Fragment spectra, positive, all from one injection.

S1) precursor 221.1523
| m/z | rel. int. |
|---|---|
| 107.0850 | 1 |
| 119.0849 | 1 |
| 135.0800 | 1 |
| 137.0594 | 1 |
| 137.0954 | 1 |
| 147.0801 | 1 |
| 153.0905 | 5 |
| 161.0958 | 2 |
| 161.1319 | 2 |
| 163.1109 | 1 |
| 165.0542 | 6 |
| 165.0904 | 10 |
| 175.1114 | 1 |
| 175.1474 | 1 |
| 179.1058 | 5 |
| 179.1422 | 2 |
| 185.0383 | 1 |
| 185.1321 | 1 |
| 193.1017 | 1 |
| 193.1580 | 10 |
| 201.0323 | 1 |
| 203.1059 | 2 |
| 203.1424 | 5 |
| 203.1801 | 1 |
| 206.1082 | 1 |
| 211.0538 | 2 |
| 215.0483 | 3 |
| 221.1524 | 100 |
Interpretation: Ion C14H21O2+, likely [M+H]+ of C14H20O2; structure open. (p = 0.74). It comes off at 18.6 min.
Ranked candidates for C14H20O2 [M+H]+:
- 2,6-Di-tert-butyl-1,4-benzoquinone, CC(C)(C)C1=CC(=O)C=C(C(C)(C)C)C1=O: 0.09
- 3,5-Di-tert-butyl-o-benzoquinone, CC(C)(C)C1=CC(=O)C(=O)C(C(C)(C)C)=C1: 0.04
- something else: 0.87
Fragment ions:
- 107.0850 = C8H11+
- 119.0849 = C9H11+
- 135.0800 = C9H11O+ loss of C5H10O
- 137.0594 = C8H9O2+ loss of C6H12
- 137.0954 = C9H13O+ loss of C5H8O
- 147.0801 = C10H11O+ loss of C4H10O
- 153.0905 = C9H13O2+ loss of C5H8
- 161.0958 = C11H13O+ loss of C3H8O
- 161.1319 = C12H17+ loss of C2H4O2
- 163.1109 = C11H15O+ loss of C3H6O
- 165.0904 = C10H13O2+ loss of C4H8
- 175.1114 = C12H15O+ loss of C2H6O
- 175.1474 = C13H19+ loss of CH2O2
- 179.1058 = C11H15O2+ loss of C3H6
- 179.1422 = C12H19O+ loss of C2H2O
- 185.1321 = C14H17+ loss of 2 H2O
- 193.1580 = C13H21O+ loss of CO
- 203.1424 = C14H19O+ loss of H2O
- 221.1524 = C14H21O2+ precursor

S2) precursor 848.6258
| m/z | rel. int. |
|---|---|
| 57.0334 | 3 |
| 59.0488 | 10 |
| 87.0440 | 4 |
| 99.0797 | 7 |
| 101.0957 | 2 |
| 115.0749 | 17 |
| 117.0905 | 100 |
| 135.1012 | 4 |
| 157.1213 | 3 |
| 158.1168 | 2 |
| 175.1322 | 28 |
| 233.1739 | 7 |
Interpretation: [M+NH4]+ of C42H86O15, probably CC(O)COC(C)COC(C)COC(C)COC(C)COC(C)COC(C)COC(C)COC(C)COC(C)COC(C)COC(C)COC(C)COC(C)CO. (p = 0.77). It comes off at 18.7 min.
Ranked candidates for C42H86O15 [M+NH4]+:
- CC(O)COC(C)COC(C)COC(C)COC(C)COC(C)COC(C)COC(C)COC(C)COC(C)COC(C)COC(C)COC(C)COC(C)CO: 0.77
- something else: 0.23
Fragment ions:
- 59.0488 = C3H7O+
- 87.0440 = C4H7O2+
- 99.0797 = C6H11O+
- 115.0749 = C6H11O2+
- 117.0905 = C6H13O2+
- 175.1322 = C9H19O3+
- 233.1739 = C12H25O4+

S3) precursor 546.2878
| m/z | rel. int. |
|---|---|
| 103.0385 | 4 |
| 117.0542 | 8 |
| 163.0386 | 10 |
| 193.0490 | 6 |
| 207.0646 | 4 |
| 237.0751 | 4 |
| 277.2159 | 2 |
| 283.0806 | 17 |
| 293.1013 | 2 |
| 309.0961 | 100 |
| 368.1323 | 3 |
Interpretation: Tentative composition C26H44NO11+. Some main peaks are unassigned, so the spectrum may be mixed. It comes off at 18.7 min.

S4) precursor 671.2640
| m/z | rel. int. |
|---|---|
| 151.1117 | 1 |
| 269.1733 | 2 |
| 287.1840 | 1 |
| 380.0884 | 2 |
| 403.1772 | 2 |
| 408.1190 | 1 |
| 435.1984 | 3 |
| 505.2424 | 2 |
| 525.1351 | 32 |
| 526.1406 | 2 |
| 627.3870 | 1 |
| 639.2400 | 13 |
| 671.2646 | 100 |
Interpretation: Ion C33H44NaO13+, likely [M+Na]+ of C33H44O13; structure open. (p = 0.85). It comes off at 18.7 min.
Fragment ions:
- 269.1733 = C15H25O4+
- 505.2424 = C27H37O9+
- 525.1351 = C25H26NaO11+
- 639.2400 = C32H40NaO12+ loss of CH4O
- 671.2646 = C33H44NaO13+ precursor

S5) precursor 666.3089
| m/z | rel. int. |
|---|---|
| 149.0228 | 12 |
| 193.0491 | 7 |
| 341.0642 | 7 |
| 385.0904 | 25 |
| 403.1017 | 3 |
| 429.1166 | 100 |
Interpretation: The ion is C33H48NO13+. This ion alone may not settle the call. Some main peaks are unassigned, so the spectrum may be mixed. It comes off at 18.7 min.

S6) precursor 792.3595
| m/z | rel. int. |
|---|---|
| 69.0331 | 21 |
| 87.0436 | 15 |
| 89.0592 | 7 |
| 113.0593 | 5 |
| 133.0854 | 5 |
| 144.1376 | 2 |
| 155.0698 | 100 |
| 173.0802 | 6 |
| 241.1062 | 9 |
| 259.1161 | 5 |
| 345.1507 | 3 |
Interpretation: Ion C36H58NO18+, likely [M+NH4]+ of C36H54O18; structure open. (p = 0.84). It comes off at 18.8 min.
Ranked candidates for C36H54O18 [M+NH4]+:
- CC1CC(=O)OC(C)CC(=O)OC(C)CC(=O)OC(C)CC(=O)OC(C)CC(=O)OC(C)CC(=O)OC(C)CC(=O)OC(C)CC(=O)OC(C)CC(=O)O1 (in silico): 0.14
- something else: 0.86
Fragment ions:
- 69.0331 = C4H5O+
- 87.0436 = C4H7O2+
- 89.0592 = C4H9O2+
- 113.0593 = C6H9O2+
- 133.0854 = C6H13O3+
- 155.0698 = C8H11O3+
- 173.0802 = C8H13O4+
- 241.1062 = C12H17O5+
- 259.1161 = C12H19O6+

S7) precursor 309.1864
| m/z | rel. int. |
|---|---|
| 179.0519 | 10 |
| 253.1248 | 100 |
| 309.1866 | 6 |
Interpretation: Tentative composition C18H29O2S+. (p = 0.68). It comes off at 18.8 min.
Fragment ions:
- 179.0519 = C10H11OS+
- 253.1248 = C14H21O2S+ loss of C4H8
- 309.1866 = C18H29O2S+ precursor

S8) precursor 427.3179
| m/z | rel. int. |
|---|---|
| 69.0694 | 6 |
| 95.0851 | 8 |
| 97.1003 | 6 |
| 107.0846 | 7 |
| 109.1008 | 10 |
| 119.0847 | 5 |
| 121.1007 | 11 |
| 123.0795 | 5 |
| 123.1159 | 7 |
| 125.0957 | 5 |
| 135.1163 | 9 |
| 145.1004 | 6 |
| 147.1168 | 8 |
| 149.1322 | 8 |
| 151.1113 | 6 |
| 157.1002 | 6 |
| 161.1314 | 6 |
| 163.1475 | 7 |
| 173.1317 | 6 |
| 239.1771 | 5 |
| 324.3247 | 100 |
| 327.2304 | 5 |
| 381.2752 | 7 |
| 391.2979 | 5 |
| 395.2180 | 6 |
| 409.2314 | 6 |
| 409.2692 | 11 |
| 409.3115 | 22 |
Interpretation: Fragments with one fitting formula: 173.1317 C13H17+, 163.1475 C12H19+, 161.1314 C12H17+, 157.1002 C12H13+, 151.1113 C10H15O+, 149.1322 C11H17+, 147.1168 C11H15+, 145.1004 C11H13+, 135.1163 C10H15+, 125.0957 C8H13O+, 123.1159 C9H15+, 121.1007 C9H13+, 119.0847 C9H11+, 109.1008 C8H13+, 107.0846 C8H11+, 97.1003 C7H13+, 95.0851 C7H11+, 69.0694 C5H9+. It comes off at 18.8 min.

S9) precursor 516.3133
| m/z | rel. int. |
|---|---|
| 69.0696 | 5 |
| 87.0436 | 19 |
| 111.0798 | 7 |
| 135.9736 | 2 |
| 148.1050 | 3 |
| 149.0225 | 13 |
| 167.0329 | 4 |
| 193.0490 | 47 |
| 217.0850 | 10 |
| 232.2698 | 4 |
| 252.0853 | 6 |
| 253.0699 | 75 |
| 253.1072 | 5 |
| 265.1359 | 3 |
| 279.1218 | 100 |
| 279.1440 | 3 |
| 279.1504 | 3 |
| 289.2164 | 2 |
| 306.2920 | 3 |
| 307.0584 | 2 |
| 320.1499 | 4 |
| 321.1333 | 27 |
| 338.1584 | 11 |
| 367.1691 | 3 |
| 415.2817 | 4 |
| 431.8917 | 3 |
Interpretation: Tentative composition C26H46NO9+. (p = 0.51). It comes off at 18.9 min.
Fragment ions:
- 69.0696 = C5H9+
- 87.0436 = C4H7O2+
- 111.0798 = C7H11O+
- 149.0225 = C8H5O3+
- 193.0490 = C10H9O4+
- 217.0850 = C13H13O3+
- 252.0853 = C12H14NO5+
- 253.0699 = C12H13O6+
- 253.1072 = C13H17O5+
- 279.1218 = C15H19O5+

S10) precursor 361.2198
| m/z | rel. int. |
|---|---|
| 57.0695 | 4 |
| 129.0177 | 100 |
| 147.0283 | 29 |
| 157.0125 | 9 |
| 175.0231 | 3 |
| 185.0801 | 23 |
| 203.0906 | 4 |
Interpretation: [M+H]+ of C18H32O7, probably Tributyl citrate, CCCCOC(=O)CC(O)(CC(=O)OCCCC)C(=O)OCCCC. (p = 0.81). It comes off at 18.9 min.
Ranked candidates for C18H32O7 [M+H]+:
- Tributyl citrate, CCCCOC(=O)CC(O)(CC(=O)OCCCC)C(=O)OCCCC: 0.81
- tris(2-methylpropyl) 2-hydroxypropane-1,2,3-tricarboxylate, CC(C)COC(=O)CC(O)(CC(=O)OCC(C)C)C(=O)OCC(C)C: 0.05
- something else: 0.14
Fragment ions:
- 57.0695 = C4H9+
- 129.0177 = C5H5O4+
- 147.0283 = C5H7O5+
- 157.0125 = C6H5O5+
- 185.0801 = C9H13O4+

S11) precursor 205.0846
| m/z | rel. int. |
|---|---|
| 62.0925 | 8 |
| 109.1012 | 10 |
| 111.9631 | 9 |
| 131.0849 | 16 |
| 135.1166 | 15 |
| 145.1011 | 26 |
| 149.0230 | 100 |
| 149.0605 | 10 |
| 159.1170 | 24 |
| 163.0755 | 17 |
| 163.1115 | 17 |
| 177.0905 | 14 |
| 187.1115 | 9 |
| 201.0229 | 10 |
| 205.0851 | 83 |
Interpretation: Tentative composition C12H13O3+. (p = 0.81). It comes off at 19.0 min.
Fragment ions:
- 131.0849 = C10H11+ loss of C2H2O3
- 149.0230 = C8H5O3+ loss of C4H8
- 163.0755 = C10H11O2+ loss of C2H2O
- 177.0905 = C11H13O2+ loss of CO
- 205.0851 = C12H13O3+ precursor

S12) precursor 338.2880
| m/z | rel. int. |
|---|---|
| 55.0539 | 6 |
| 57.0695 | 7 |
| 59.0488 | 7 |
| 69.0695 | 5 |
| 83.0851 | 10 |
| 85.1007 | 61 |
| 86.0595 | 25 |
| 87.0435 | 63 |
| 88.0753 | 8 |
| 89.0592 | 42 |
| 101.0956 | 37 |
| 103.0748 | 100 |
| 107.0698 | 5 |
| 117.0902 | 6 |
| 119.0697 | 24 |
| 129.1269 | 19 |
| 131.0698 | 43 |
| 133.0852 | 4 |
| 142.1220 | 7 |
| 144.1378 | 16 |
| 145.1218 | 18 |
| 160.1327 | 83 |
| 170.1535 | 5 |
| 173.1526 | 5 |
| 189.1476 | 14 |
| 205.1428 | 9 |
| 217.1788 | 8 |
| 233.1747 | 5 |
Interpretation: Fragments with one fitting formula: 131.0698 C6H11O3+, 129.1269 C8H17O+, 119.0697 C5H11O3+, 103.0748 C5H11O2+, 101.0956 C6H13O+, 89.0592 C4H9O2+, 88.0753 C4H10NO+, 87.0435 C4H7O2+, 86.0595 C4H8NO+, 85.1007 C6H13+, 83.0851 C6H11+, 69.0695 C5H9+, 59.0488 C3H7O+, 57.0695 C4H9+, 55.0539 C4H7+. Possible markers: 89.0592 (polyethylene glycol unit). It comes off at 19.1 min.

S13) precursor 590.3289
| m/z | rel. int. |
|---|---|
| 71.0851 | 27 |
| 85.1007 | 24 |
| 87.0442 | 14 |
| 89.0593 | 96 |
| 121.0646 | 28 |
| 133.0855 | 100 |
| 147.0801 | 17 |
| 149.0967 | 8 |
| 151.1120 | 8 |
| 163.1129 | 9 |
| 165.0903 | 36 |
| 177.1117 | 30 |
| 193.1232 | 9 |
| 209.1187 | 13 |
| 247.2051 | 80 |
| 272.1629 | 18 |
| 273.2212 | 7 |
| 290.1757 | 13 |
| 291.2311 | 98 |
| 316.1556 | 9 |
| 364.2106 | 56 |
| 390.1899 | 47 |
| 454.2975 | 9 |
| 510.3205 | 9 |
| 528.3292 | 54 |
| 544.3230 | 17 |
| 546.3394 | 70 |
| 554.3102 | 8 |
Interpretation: Tentative composition C32H48NO9+. (p = 0.58). It comes off at 19.1 min.
Fragment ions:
- 71.0851 = C5H11+
- 85.1007 = C6H13+
- 87.0442 = C4H7O2+
- 121.0646 = C8H9O+
- 147.0801 = C10H11O+
- 151.1120 = C10H15O+
- 165.0903 = C10H13O2+
- 209.1187 = C15H15N+•
- 247.2051 = C17H27O+
- 272.1629 = C17H22NO2+
- 273.2212 = C19H29O+
- 291.2311 = C19H31O2+
- 364.2106 = C20H30NO5+
- 390.1899 = C21H28NO6+
- 510.3205 = C31H44NO5+ loss of CH4O4
- 528.3292 = C31H46NO6+ loss of CH2O3
- 544.3230 = C31H46NO7+ loss of CH2O2
- 546.3394 = C31H48NO7+ loss of CO2
- 554.3102 = C32H44NO7+ loss of 2 H2O

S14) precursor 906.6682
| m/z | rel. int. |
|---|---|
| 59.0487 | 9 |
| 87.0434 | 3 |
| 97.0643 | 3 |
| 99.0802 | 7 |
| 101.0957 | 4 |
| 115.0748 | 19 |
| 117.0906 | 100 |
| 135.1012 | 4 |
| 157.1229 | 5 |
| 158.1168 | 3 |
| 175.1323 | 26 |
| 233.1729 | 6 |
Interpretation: [M+NH4]+ of C45H92O16, probably CC(O)COC(C)COC(C)COC(C)COC(C)COC(C)COC(C)COC(C)COC(C)COC(C)COC(C)COC(C)COC(C)COC(C)COC(C)CO. (p = 0.76). It comes off at 19.1 min.
Ranked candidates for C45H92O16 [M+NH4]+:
- CC(O)COC(C)COC(C)COC(C)COC(C)COC(C)COC(C)COC(C)COC(C)COC(C)COC(C)COC(C)COC(C)COC(C)COC(C)CO: 0.76
- something else: 0.24
Fragment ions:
- 59.0487 = C3H7O+
- 99.0802 = C6H11O+
- 115.0748 = C6H11O2+
- 117.0906 = C6H13O2+
- 135.1012 = C6H15O3+
- 175.1323 = C9H19O3+
- 233.1729 = C12H25O4+

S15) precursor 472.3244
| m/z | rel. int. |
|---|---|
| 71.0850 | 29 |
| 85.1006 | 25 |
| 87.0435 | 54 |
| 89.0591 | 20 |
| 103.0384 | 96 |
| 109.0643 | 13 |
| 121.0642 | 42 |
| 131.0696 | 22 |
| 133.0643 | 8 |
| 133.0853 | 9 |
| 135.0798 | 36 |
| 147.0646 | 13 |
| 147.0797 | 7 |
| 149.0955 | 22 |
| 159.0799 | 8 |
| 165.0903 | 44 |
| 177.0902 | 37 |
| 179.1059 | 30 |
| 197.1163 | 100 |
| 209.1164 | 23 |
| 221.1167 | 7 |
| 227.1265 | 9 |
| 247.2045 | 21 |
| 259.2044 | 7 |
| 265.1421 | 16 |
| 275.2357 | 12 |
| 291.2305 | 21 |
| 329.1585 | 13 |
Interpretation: Tentatively CCCCCCCCCc1ccc(OCCOCCOCCOCCOCC(=O)O)cc1 or a related isomer (C25H42O7, [M+NH4]+). (p = 0.52). It comes off at 19.2 min.
Ranked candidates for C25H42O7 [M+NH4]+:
- CCCCCCCCCc1ccc(OCCOCCOCCOCCOCC(=O)O)cc1: 0.21
- CCC(C)CCC(CC)c1ccc(OCCOCCOCCOCCOCC(=O)O)cc1: 0.09
- CCCCCCC(C)(C)c1ccc(OCCOCCOCCOCCOCC(=O)O)cc1 (in silico): 0.05
- something else: 0.65
Fragment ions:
- 71.0850 = C5H11+
- 85.1006 = C6H13+
- 87.0435 = C4H7O2+
- 103.0384 = C4H7O3+
- 109.0643 = C7H9O+
- 121.0642 = C8H9O+
- 131.0696 = C6H11O3+
- 133.0643 = C9H9O+
- 135.0798 = C9H11O+
- 147.0646 = C6H11O4+
- 147.0797 = C10H11O+
- 149.0955 = C10H13O+
- 159.0799 = C11H11O+
- 165.0903 = C10H13O2+
- 177.0902 = C11H13O2+
- 179.1059 = C11H15O2+
- 197.1163 = C11H17O3+
- 209.1164 = C12H17O3+
- 221.1167 = C13H17O3+
- 227.1265 = C12H19O4+
- 247.2045 = C17H27O+
- 259.2044 = C18H27O+
- 275.2357 = C19H31O+
- 291.2305 = C19H31O2+
- 329.1585 = C16H25O7+

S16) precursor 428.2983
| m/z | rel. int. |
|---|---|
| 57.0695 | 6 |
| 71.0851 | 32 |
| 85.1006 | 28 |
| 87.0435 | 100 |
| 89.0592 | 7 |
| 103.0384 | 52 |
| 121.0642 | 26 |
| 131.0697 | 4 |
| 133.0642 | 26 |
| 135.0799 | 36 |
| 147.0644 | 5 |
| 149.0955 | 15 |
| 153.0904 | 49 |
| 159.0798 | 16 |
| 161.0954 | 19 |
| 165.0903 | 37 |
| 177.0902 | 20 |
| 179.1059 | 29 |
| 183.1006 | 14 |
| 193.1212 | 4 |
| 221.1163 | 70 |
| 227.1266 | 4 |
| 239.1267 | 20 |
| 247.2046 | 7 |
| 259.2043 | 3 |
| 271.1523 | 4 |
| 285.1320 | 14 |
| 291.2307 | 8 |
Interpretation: Tentatively 2-[2-[2-[2-(4-nonylphenoxy)ethoxy]ethoxy]ethoxy]acetic acid, CCCCCCCCCc1ccc(OCCOCCOCCOCC(=O)O)cc1 or a related isomer (C23H38O6, [M+NH4]+). (p = 0.51). It comes off at 19.2 min.
Ranked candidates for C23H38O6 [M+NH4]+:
- 2-[2-[2-[2-(4-nonylphenoxy)ethoxy]ethoxy]ethoxy]acetic acid, CCCCCCCCCc1ccc(OCCOCCOCCOCC(=O)O)cc1: 0.11
- CCC(C)CCC(CC)c1ccc(OCCOCCOCCOCC(=O)O)cc1: 0.08
- something else: 0.81
Fragment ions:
- 57.0695 = C4H9+
- 71.0851 = C5H11+
- 85.1006 = C6H13+
- 87.0435 = C4H7O2+
- 103.0384 = C4H7O3+
- 121.0642 = C8H9O+
- 131.0697 = C6H11O3+
- 133.0642 = C9H9O+
- 135.0799 = C9H11O+
- 147.0644 = C6H11O4+
- 149.0955 = C10H13O+
- 153.0904 = C9H13O2+
- 159.0798 = C11H11O+
- 161.0954 = C11H13O+
- 165.0903 = C10H13O2+
- 177.0902 = C11H13O2+
- 179.1059 = C11H15O2+
- 183.1006 = C10H15O3+
- 193.1212 = C12H17O2+
- 221.1163 = C13H17O3+
- 227.1266 = C12H19O4+
- 239.1267 = C13H19O4+
- 247.2046 = C17H27O+
- 285.1320 = C14H21O6+
- 291.2307 = C19H31O2+

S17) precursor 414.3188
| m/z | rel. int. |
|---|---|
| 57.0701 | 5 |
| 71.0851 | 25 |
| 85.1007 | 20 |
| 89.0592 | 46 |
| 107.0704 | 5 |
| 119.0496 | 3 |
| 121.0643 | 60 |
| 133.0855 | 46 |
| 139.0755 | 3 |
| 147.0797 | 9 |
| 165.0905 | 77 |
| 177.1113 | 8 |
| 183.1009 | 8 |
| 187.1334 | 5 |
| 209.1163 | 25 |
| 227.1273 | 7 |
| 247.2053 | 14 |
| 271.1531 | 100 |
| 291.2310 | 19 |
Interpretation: Ion C23H44NO5+, likely [M+NH4]+ of C23H40O5; structure open. (p = 0.98). It comes off at 19.2 min.
Ranked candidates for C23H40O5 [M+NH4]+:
- CCCCCCC(C)(C)c1ccc(OCCOCCOCCOCCO)cc1: 0.30
- something else: 0.70
Fragment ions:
- 57.0701 = C4H9+
- 71.0851 = C5H11+
- 85.1007 = C6H13+
- 107.0704 = C4H11O3+
- 121.0643 = C8H9O+
- 147.0797 = C10H11O+
- 165.0905 = C10H13O2+
- 183.1009 = C10H15O3+
- 209.1163 = C12H17O3+
- 227.1273 = C12H19O4+
- 271.1531 = C14H23O5+

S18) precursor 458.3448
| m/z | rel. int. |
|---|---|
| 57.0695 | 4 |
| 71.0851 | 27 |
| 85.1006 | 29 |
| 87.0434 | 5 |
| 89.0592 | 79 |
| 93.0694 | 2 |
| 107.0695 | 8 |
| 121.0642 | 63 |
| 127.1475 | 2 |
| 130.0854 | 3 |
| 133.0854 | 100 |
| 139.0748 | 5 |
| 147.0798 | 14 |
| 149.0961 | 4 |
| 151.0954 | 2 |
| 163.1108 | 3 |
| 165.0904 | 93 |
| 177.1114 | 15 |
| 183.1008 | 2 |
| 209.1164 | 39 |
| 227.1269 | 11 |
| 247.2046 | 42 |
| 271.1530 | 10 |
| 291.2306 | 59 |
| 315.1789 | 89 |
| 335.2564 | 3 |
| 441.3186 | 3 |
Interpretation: Tentatively CCCCCCCCCc1ccc(OCCOCCOCCOCCOCCO)cc1 or a related isomer (C25H44O6, [M+NH4]+). (p = 0.51). It comes off at 19.2 min.
Ranked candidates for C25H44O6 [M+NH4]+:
- CCCCCCC(C)(C)c1ccc(OCCOCCOCCOCCOCCO)cc1: 0.28
- CCCCCCCCCc1ccc(OCCOCCOCCOCCOCCO)cc1: 0.14
- something else: 0.58
Fragment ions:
- 57.0695 = C4H9+
- 71.0851 = C5H11+
- 85.1006 = C6H13+
- 87.0434 = C4H7O2+
- 107.0695 = C4H11O3+
- 121.0642 = C8H9O+
- 139.0748 = C8H11O2+
- 147.0798 = C10H11O+
- 165.0904 = C10H13O2+
- 209.1164 = C12H17O3+
- 227.1269 = C12H19O4+
- 247.2046 = C17H27O+
- 271.1530 = C14H23O5+
- 315.1789 = C16H27O6+

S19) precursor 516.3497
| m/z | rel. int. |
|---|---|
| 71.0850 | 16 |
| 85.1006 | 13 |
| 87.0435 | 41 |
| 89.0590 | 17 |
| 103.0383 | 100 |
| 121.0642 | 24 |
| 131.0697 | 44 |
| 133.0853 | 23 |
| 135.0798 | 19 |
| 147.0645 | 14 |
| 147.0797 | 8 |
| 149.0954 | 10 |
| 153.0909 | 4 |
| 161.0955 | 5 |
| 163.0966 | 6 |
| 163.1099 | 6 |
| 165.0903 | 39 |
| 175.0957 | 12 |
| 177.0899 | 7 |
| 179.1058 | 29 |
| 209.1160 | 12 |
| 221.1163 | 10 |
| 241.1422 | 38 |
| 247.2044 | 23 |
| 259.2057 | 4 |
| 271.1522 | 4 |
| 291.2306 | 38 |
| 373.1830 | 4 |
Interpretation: Tentatively CCCCCCCCCc1ccc(OCCOCCOCCOCCOCCOCC(=O)O)cc1 or a related isomer (C27H46O8, [M+NH4]+). (p = 0.52). It comes off at 19.3 min.
Ranked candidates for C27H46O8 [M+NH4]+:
- CCCCCCCCCc1ccc(OCCOCCOCCOCCOCCOCC(=O)O)cc1: 0.42
- CCC(C)CCC(CC)c1ccc(OCCOCCOCCOCCOCCOCC(=O)O)cc1: 0.08
- something else: 0.50
Fragment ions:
- 71.0850 = C5H11+
- 85.1006 = C6H13+
- 87.0435 = C4H7O2+
- 103.0383 = C4H7O3+
- 121.0642 = C8H9O+
- 131.0697 = C6H11O3+
- 135.0798 = C9H11O+
- 147.0645 = C6H11O4+
- 147.0797 = C10H11O+
- 149.0954 = C10H13O+
- 161.0955 = C11H13O+
- 163.0966 = C7H15O4+
- 165.0903 = C10H13O2+
- 175.0957 = C8H15O4+
- 177.0899 = C11H13O2+
- 179.1058 = C11H15O2+
- 209.1160 = C12H17O3+
- 221.1163 = C13H17O3+
- 241.1422 = C13H21O4+
- 247.2044 = C17H27O+
- 259.2057 = C18H27O+
- 291.2306 = C19H31O2+

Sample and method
Source given for the study: environmental samples
Acquired on: LTQ Orbitrap Elite
Preparation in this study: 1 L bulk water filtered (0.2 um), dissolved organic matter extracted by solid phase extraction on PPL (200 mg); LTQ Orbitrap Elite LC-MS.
Extract: solid phase extraction, PPL 200 mg
Material: bulk seawater dissolved organic matter
Study: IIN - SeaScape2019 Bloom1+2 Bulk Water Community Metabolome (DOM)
